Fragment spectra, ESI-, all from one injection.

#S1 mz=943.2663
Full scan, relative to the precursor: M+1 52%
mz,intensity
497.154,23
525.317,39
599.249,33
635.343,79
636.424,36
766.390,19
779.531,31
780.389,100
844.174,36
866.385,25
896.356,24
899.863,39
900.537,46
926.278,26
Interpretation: Best ion formula, uncertain: C48H47O20-. Much of the strong signal is not assigned to this ion. RT 57.8 min. Collision energy 35.

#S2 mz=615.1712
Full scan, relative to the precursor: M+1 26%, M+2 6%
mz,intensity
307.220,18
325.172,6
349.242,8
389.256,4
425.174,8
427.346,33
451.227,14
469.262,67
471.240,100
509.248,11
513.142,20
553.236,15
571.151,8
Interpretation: Ion formula C30H31O14-; adduct and structure open. This scan alone may not settle the call. Much of the strong signal is not assigned to this ion. RT 57.4 min. Collision energy 35.

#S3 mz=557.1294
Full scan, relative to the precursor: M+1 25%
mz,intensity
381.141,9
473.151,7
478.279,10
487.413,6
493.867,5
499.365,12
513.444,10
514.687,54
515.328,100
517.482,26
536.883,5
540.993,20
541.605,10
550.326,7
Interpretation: Best ion formula, uncertain: C27H25O13-. This scan alone may not settle the call. Much of the strong signal is not assigned to this ion. RT 58.4 min. Collision energy 35.

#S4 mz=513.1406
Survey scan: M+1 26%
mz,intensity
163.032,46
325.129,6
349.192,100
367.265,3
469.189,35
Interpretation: Ion formula C26H25O11-; adduct and structure open. This scan alone may not settle the call. Much of the strong signal is not assigned to this ion. RT 56.6 min. Collision energy 35.

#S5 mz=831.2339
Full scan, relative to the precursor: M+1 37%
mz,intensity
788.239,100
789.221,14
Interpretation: Best ion formula, uncertain: C39H43O20-. This scan alone may not settle the call. Much of the strong signal is not assigned to this ion. RT 57.1 min. Collision energy 35.

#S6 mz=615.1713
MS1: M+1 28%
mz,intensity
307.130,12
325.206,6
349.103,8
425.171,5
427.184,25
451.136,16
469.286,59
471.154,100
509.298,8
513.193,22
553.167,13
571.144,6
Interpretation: Ion formula C30H31O14-; adduct and structure open. This scan alone may not settle the call. RT 57.5 min. Collision energy 35.

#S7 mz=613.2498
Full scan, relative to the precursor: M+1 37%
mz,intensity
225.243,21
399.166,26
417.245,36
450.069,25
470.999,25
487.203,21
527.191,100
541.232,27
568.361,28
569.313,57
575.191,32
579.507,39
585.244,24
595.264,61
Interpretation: Best ion formula, uncertain: C29H41O14-. Much of the strong signal is not assigned to this ion. RT 57.6 min. Collision energy 35.

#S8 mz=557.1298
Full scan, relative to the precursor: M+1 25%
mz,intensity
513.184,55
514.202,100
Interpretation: Best ion formula, uncertain: C27H25O13-. This scan alone may not settle the call. Much of the strong signal is not assigned to this ion. RT 56.2 min. Collision energy 35.

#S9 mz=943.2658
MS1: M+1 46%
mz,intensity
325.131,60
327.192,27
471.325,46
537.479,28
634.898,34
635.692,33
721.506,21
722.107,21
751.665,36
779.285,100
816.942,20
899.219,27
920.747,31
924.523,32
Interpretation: Best ion formula, uncertain: C48H47O20-. Another ion of the same compound would help confirm this. Much of the strong signal is not assigned to this ion. RT 57.8 min. Collision energy 35.

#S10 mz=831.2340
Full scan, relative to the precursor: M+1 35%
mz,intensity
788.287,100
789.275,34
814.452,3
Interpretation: Best ion formula, uncertain: C39H43O20-. This scan alone may not settle the call. Much of the strong signal is not assigned to this ion. RT 57.1 min. Collision energy 35.

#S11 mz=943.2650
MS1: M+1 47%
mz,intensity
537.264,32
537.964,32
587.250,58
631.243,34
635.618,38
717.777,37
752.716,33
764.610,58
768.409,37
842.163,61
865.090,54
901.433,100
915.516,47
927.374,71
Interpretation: Ion formula C48H47O20-; adduct and structure open. Another ion of the same compound would help confirm this. Much of the strong signal is not assigned to this ion. RT 57.9 min. Collision energy 35.

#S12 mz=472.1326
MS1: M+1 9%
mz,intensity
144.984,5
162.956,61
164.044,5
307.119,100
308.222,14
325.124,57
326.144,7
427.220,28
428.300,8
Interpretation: Tentatively O=C(C=Cc1ccc(O)cc1)OCC1OC(OC(=O)C=Cc2ccc(O)cc2)C(O)C(O)C1O or a related isomer (C24H24O10, [M-H]-). What was isolated is the M+1 isotope of that ion. Estimated probability 0.55. RT 56.9 min. Collision energy 35.

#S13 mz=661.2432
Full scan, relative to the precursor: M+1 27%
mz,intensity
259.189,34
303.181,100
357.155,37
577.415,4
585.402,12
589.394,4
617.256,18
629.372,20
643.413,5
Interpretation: Formula: undetermined. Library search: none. RT 57.4 min. Collision energy 35.

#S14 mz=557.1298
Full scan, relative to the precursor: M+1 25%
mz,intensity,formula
513.159,8,
515.122,100,C25H23O12-
Interpretation: Ion C27H25O13-, likely [M-H]- of C27H26O13; structure open. This scan alone may not settle the call. Estimated probability 0.70. RT 56.2 min. Collision energy 35.

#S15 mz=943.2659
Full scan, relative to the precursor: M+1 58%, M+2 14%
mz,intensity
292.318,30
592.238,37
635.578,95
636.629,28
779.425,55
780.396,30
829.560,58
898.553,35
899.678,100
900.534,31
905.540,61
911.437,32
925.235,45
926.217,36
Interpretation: Best ion formula, uncertain: C48H47O20-. Much of the strong signal is not assigned to this ion. RT 57.8 min. Collision energy 35.

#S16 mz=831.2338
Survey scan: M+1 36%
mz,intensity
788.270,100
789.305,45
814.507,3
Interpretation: Best ion formula, uncertain: C39H43O20-. This scan alone may not settle the call. Much of the strong signal is not assigned to this ion. RT 57.0 min. Collision energy 35.

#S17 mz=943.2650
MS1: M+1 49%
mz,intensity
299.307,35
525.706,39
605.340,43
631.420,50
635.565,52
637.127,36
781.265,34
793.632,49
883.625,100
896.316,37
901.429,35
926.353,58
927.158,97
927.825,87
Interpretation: Best ion formula, uncertain: C48H47O20-. Much of the strong signal is not assigned to this ion. RT 57.9 min. Collision energy 35.

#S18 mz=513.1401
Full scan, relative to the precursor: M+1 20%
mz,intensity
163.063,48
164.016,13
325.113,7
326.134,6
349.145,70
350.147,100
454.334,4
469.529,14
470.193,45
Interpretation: Ranked ion formulas (unconfirmed): C28H22FN4O3S- (67% of fragment height). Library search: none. RT 56.9 min. Collision energy 35.

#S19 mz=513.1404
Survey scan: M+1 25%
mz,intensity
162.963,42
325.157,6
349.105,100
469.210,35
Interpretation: Ion formula C26H25O11-; adduct and structure open. This scan alone may not settle the call. RT 56.7 min. Collision energy 35.

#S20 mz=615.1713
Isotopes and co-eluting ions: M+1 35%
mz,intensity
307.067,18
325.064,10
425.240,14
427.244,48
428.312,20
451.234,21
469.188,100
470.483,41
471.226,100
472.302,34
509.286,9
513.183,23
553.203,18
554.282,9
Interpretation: Ion formula C30H31O14-; adduct and structure open. This scan alone may not settle the call. Much of the strong signal is not assigned to this ion. RT 57.4 min. Collision energy 35.

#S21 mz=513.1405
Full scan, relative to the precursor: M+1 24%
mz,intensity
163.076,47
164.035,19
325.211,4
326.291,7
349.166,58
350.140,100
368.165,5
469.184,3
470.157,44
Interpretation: Ion formula C26H25O11-; adduct and structure open. This scan alone may not settle the call. RT 56.3 min. Collision energy 35.

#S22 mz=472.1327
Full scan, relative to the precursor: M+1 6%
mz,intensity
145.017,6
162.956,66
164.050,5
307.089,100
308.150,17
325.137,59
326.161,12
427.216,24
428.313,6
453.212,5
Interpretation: Ranked ion formulas (unconfirmed): C15H27N3O12P- (77% of fragment height). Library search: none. RT 57.6 min. Collision energy 35.

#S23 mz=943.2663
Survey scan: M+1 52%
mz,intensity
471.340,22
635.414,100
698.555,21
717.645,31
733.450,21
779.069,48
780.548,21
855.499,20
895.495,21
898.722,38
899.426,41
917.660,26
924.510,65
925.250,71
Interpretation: Best ion formula, uncertain: C48H47O20-. Much of the strong signal is not assigned to this ion. RT 57.8 min. Collision energy 35.

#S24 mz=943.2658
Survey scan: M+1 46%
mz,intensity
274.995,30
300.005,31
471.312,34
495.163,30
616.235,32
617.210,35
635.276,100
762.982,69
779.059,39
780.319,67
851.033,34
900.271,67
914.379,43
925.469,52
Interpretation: Best ion formula, uncertain: C48H47O20-. Another ion of the same compound would help confirm this. Much of the strong signal is not assigned to this ion. RT 57.8 min. Collision energy 35.

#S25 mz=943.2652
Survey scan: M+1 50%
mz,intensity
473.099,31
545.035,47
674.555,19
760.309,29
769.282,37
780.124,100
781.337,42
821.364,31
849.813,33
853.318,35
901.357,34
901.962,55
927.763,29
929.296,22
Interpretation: Ion formula C48H47O20-; adduct and structure open. Another ion of the same compound would help confirm this. Much of the strong signal is not assigned to this ion. RT 57.9 min. Collision energy 35.

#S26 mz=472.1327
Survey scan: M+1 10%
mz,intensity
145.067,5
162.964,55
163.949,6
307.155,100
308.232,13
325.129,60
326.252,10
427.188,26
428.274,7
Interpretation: Ion formula C24H23O10-; adduct and structure open. What was isolated is the M+1 isotope of that ion. RT 57.0 min. Collision energy 35.

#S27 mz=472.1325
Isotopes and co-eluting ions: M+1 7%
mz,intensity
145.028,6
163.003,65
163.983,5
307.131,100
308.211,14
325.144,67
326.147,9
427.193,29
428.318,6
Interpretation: Ion formula C24H23O10-; adduct and structure open. What was isolated is the M+1 isotope of that ion. RT 57.7 min. Collision energy 35.

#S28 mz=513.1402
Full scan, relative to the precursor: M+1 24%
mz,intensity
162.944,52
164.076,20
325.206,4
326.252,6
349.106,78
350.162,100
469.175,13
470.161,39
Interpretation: Ranked ion formulas (unconfirmed): C18H31N2O11P2- (63% of fragment height). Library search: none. RT 56.8 min. Collision energy 35.

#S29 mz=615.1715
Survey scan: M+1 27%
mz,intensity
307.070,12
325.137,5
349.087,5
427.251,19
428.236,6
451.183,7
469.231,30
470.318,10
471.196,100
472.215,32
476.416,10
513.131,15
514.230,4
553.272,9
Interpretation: Ion formula C30H31O14-; adduct and structure open. This scan alone may not settle the call. Much of the strong signal is not assigned to this ion. RT 58.4 min. Collision energy 35.

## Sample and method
Listed for the study as a whole: Petroselinum crispum, blank sample
Mass spectrometer: LTQ-FT (Thermo Fisher Scientific)
Sample metadata: cultivar: Paramount; organism: Petroselinum crispum; tissue: shoot
Study: LC-MS analysis of parsley
Accession: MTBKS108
